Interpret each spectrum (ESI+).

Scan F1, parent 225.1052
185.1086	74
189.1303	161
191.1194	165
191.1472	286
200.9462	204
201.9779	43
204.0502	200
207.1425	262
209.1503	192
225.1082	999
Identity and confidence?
Losses from the precursor: H2S to 191.1194, HCl to 189.1303. Elutes at 1.2 min.

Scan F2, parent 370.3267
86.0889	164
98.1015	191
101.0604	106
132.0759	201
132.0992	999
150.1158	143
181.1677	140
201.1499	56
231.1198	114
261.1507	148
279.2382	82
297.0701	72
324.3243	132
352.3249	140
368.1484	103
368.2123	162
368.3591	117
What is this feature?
The ion is C22H44NO3+. This scan alone may not settle the call. Much of the strong signal is not assigned to this ion. Elutes at 7.5 min.

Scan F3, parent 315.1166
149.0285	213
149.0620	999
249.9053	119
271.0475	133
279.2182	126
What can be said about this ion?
Candidate ion formulas, none certain: C17H19N2O2S+, score 0.12. Elutes at 9.9 min.

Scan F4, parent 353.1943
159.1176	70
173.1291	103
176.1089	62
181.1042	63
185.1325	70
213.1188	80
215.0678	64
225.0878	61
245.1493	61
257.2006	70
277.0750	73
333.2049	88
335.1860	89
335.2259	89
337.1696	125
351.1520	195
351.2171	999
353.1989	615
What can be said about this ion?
Tentative composition C19H29O6+. The call may need more than this one scan. Much of the strong signal is not assigned to this ion. Elutes at 3.9 min.

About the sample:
Species: Homo sapiens
Mass spectrometer: maXis
Clinical group: deceased
Treatment: decomposition of donor body outdoors
Method: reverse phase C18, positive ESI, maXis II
Extract: 80% methanol
Material: skin swab
Project: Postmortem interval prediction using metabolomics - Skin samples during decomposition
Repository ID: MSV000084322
